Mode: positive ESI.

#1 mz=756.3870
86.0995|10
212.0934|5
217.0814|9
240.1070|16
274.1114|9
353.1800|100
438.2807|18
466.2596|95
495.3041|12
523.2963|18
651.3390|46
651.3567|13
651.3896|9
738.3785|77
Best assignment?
Neutral losses: H2O to 738.3785. RT 646 s.

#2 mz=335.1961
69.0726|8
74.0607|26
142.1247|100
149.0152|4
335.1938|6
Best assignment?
Best ion formula, uncertain: C18H27N2O4+. Much of the strong signal is not assigned to this ion. RT 630 s.

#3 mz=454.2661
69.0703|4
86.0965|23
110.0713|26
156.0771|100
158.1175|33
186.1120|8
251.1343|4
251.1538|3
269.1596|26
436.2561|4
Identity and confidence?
Fragments with one fitting formula: 86.0965 C5H12N+. Possible markers: 86.0965 (leucine or isoleucine immonium). RT 611 s.

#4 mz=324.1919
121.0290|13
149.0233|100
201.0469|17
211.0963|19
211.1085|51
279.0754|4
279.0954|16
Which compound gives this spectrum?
Formula candidates: C16H26N3O4+ 0.53. The first would be C16H25N3O4 as [M+H]+. Assuming C16H26N3O4+: fragment formulas: 211.1085 C10H15N2O3+, 211.0963 C11H15O4+, 149.0233 C8H5O3+, 121.0290 C7H5O2+. RT 635 s.

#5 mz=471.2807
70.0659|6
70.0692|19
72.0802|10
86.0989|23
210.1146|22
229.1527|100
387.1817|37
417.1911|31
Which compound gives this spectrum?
Best ion formula, uncertain: C22H39N4O7+. RT 623 s.

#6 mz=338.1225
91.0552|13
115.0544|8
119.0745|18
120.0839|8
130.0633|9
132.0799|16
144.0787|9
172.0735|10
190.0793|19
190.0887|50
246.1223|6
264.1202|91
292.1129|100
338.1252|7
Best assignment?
Fragments with one fitting formula: 115.0544 C9H7+, 91.0552 C7H7+. RT 643 s.

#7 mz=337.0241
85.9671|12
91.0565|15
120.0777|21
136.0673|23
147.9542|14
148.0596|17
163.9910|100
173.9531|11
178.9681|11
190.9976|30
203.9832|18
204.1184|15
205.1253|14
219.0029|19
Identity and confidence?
Formula candidates: C10H13F3KN2O3S+ 0.10. RT 663 s.

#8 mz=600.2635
159.0857|4
249.1111|100 (C14H17O4+)
267.1203|14
Best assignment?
[M+NH4]+ of C28H38O13; probably Lyoniresinol 9'-glucoside, COc1cc(C2c3c(cc(OC)c(O)c3OC)CC(CO)C2COC2OC(CO)C(O)C(O)C2O)cc(OC)c1O or a near isomer. Likely class: Lignan glycosides. RT 618 s.
Possible structures for C28H38O13 [M+NH4]+ (probability): Lyoniresinol 9'-glucoside, COc1cc(C2c3c(cc(OC)c(O)c3OC)CC(CO)C2COC2OC(CO)C(O)C(O)C2O)cc(OC)c1O (0.11); other (0.89)

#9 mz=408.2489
86.0985|100
91.0571|13
136.0838|5
149.0289|11
182.0811|56 (C9H12NO3+)
199.1795|84 (C11H23N2O+)
227.1808|80 (C17H23+ (C4H11N3O5 lost))
What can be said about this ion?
The ion is C21H34N3O5+. Likely class: Polypeptides. RT 637 s.

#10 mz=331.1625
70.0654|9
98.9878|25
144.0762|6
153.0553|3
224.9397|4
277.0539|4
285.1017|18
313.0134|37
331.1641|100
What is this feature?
The ion is C16H24N2NaO4+. This ion alone may not settle the call. RT 631 s.

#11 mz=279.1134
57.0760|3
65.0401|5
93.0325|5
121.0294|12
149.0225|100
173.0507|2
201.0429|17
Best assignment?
Formula candidates: C14H16FN2O3+ 0.22. RT 633 s.

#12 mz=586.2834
146.1182|2 (C7H16NO2+)
204.0689|3 (C14H8N2+•)
227.1011|5 (C8H16N2NaO4+)
245.1870|8
250.1592|2 (C18H20N+)
308.1445|5
326.1725|2
393.1951|3
393.2133|2
405.2058|5
423.2272|10
568.2432|2
568.3138|3
586.2844|100 (C27H41N5NaO8+ precursor)
What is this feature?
Tentatively CC(C)C(NC(=O)C(N)CO)C(=O)NC(C(=O)N1CCCC1C(=O)NC(Cc1ccc(O)cc1)C(=O)O)C(C)C or a related isomer (C27H41N5O8, [M+Na]+). Likely class: Polypeptides. This ion alone may not settle the call. RT 622 s.

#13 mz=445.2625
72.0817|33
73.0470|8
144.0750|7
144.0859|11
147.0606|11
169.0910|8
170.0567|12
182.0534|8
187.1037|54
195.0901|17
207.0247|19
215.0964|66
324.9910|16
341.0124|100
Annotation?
Best ion formula, uncertain: C20H37N4O7+. A better scan would help confirm this. Much of the strong signal is not assigned to this ion. RT 656 s.

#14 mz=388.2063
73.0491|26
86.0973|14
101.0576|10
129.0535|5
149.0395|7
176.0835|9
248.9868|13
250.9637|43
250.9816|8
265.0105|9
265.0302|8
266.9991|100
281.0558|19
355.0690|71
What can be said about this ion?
Likely siloxane background ion. RT 637 s.

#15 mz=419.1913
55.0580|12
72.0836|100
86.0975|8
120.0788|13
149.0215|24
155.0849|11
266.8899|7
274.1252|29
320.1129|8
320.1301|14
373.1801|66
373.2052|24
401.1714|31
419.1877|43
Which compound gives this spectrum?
Fragments with one fitting formula: 86.0975 C5H12N+. RT 643 s.

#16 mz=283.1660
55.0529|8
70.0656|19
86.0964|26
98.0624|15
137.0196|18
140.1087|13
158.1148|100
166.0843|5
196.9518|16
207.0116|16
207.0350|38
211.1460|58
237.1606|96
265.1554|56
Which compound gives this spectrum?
Neutral losses: H2O to 265.1554, CH2O2 to 237.1606. Fragments with one fitting formula: 86.0964 C5H12N+, 70.0656 C4H8N+. Possible markers: 86.0964 (leucine or isoleucine immonium), 70.0656 (proline immonium). RT 613 s.

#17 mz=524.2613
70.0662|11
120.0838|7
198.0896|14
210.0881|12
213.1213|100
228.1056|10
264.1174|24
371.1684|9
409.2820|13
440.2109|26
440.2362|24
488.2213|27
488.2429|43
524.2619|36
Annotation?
Neutral losses: 2 H2O to 488.2429. Fragments with one fitting formula: 70.0662 C4H8N+. RT 617 s.

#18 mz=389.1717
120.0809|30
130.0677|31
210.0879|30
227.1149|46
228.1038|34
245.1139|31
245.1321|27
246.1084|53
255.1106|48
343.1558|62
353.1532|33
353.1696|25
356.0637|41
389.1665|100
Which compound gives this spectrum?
Neutral losses: 2 H2O to 353.1532. Fragments with one fitting formula: 120.0809 C8H10N+. Possible markers: 120.0809 (phenylalanine immonium). RT 612 s.

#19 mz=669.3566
86.0947|9
130.0527|8
147.0781|8
204.0958|14
240.0970|34
317.1778|15
325.1700|10
325.1877|9
353.1804|100
430.2744|7 (C17H40N3O9+)
438.2670|31
466.2621|85
523.2783|30
523.2985|18
Identity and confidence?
Best ion formula, uncertain: C29H49N8O10+. RT 661 s.

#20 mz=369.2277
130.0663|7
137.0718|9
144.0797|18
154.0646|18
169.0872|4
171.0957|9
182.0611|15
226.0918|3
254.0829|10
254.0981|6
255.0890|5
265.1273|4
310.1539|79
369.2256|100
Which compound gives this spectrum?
Neutral losses: C3H9N to 310.1539. Fragments with one fitting formula: 130.0663 C9H8N+. RT 630 s.

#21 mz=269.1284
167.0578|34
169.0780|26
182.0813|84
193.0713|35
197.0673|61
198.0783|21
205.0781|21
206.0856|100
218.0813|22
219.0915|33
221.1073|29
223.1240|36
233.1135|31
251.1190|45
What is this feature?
Neutral losses: H2O to 251.1190, CH2O2 to 223.1240. RT 610 s.

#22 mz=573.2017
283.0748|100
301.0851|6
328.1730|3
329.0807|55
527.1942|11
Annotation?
Formula candidates: C27H33N4O8S+ 0.09. RT 652 s.

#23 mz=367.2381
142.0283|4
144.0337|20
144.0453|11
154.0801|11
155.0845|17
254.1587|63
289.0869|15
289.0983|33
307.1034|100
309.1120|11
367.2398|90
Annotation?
Best ion formula, uncertain: C23H31N2O2+. Much of the strong signal is not assigned to this ion. RT 654 s.

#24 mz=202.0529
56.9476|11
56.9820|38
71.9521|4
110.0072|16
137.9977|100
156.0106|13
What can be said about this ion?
Best ion formula, uncertain: C8H12NO3S+. Much of the strong signal is not assigned to this ion. RT 632 s.

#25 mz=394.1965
72.0838|15
103.0557|48
120.0798|71 (C8H10N+)
136.0682|31
136.0784|50
156.0775|22 (C6H10N3O2+)
201.1230|19 (C9H17N2O3+ (C10H11NO3 lost))
229.1149|68
235.1415|100
235.1538|21 (C11H23O5+ (C8H5N3O lost))
249.1254|28 (C13H17N2O3+ (C6H11NO3 lost))
260.0950|15 (C17H12N2O+•)
277.0998|30 (C17H13N2O2+ (C2H15NO4 lost))
277.1186|15 (C14H17N2O4+ (C5H11NO2 lost))
Identity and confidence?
Best ion formula, uncertain: C19H28N3O6+. RT 621 s.
Possible structures for C19H27N3O6 [M+H]+ (probability): Phe-Glu-Val, CC(C)C(NC(=O)C(CCC(=O)O)NC(=O)C(N)Cc1ccccc1)C(=O)O (0.36); CCCC(N)C(=O)NC(CC(=O)O)C(=O)NC(Cc1ccccc1)C(=O)OC (0.03); other (0.61)

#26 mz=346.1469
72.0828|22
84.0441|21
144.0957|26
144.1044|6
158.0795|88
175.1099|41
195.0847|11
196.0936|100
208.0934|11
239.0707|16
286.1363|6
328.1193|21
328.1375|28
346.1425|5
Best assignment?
The ion is C18H21N2O5+. What was isolated is the M+1 isotope of that ion. RT 614 s.

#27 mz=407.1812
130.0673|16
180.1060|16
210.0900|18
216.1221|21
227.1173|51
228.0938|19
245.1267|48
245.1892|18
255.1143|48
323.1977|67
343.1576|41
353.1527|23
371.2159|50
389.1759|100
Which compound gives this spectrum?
Neutral losses: C6H12O6 to 227.1173. RT 611 s.

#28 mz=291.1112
57.0717|4
67.0565|4
86.0971|7
181.0522|21 (C12H7NO+•)
199.0631|100 (C12H9NO2+•)
291.1144|31 (C16H16N2NaO2+ precursor)
Identity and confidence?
Best ion formula, uncertain: C16H16N2NaO2+. This ion alone may not settle the call. RT 610 s.

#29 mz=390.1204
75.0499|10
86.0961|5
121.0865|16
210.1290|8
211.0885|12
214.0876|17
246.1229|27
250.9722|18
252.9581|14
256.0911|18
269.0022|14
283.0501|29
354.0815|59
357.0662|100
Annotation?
Neutral losses: C6H8O6 to 214.0876. Fragments with one fitting formula: 121.0865 C5H13O3+, 86.0961 C5H12N+. RT 616 s.

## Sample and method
Source given for the study: vinegar
Acquired on: Agilent 5977B,  TripleTOF5600
Sample metadata: material: commercial vinegar
Dataset: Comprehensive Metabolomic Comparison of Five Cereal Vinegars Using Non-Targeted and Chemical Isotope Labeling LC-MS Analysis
